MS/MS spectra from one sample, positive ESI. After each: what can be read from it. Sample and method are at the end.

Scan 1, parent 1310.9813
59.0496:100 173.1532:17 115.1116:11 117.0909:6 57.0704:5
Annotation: Small ions: 117.0909 C6H13O2+, 59.0496 C3H7O+, 57.0704 C4H9+. RT 9.3 min.

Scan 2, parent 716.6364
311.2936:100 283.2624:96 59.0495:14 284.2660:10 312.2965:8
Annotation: [M+NH4]+ of C42H82O7; a weak lead is CCCCCCCCCCCCCCCCCC(=O)OCCOCCOCCOCCOC(=O)CCCCCCCCCCCCCCC or something close to it. RT 9.3 min.
Candidates for C42H82O7 [M+NH4]+, with the chance of each: CCCCCCCCCCCCCCCCCC(=O)OCCOCCOCCOCCOC(=O)CCCCCCCCCCCCCCC (46%) | something else (54%)
Annotated peaks: m/z 59.0495 C3H7O+ | m/z 283.2624 C18H35O2+ | m/z 311.2936 C20H39O2+

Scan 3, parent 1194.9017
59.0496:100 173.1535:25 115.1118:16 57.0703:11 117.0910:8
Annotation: Small ions: 117.0910 C6H13O2+, 115.1118 C7H15O+, 59.0496 C3H7O+, 57.0703 C4H9+. RT 9.0 min.

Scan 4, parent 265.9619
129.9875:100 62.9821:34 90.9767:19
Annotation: Likely inorganic or metal-containing ion. RT 9.2 min.

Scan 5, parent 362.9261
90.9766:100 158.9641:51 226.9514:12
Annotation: Reads as salt cluster ion (C5H5O10Na6+). RT 9.2 min.

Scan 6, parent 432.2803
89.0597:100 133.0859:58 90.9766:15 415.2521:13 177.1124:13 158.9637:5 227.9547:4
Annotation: [M+NH4]+ of C18H38O10, probably Nonaethylene glycol, OCCOCCOCCOCCOCCOCCOCCOCCOCCO. RT 9.3 min.
Candidates for C18H38O10 [M+NH4]+, with the chance of each: Nonaethylene glycol, OCCOCCOCCOCCOCCOCCOCCOCCOCCO (85%) | something else (15%)
Annotated peaks: m/z 89.0597 C4H9O2+ | m/z 133.0859 C6H13O3+ | m/z 177.1124 C8H17O4+ | m/z 415.2521 C18H39O10+ (NH3 lost)

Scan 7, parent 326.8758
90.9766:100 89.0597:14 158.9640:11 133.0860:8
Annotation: Likely inorganic or metal-containing ion. RT 9.4 min.

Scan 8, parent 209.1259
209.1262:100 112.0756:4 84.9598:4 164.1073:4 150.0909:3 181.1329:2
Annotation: The ion is C9H18N2NaO2+. Another ion of the same compound would help confirm this. RT 8.9 min.

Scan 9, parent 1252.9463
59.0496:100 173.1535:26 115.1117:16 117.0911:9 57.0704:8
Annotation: Small ions: 117.0911 C6H13O2+, 115.1117 C7H15O+, 59.0496 C3H7O+, 57.0704 C4H9+. RT 9.2 min.

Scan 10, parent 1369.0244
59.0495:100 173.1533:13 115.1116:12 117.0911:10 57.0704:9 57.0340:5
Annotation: Small ions: 117.0911 C6H13O2+, 115.1116 C7H15O+, 59.0495 C3H7O+, 57.0704 C4H9+. RT 9.4 min.

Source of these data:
Organism: Homo sapiens
Acquired on: Q Exactive
Study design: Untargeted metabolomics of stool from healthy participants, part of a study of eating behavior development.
Clinical group: healthy
Method: C18 RP-UHPLC, Q Exactive, positive mode
Material: stool
Extract: ethanol-water (9:1)
Project: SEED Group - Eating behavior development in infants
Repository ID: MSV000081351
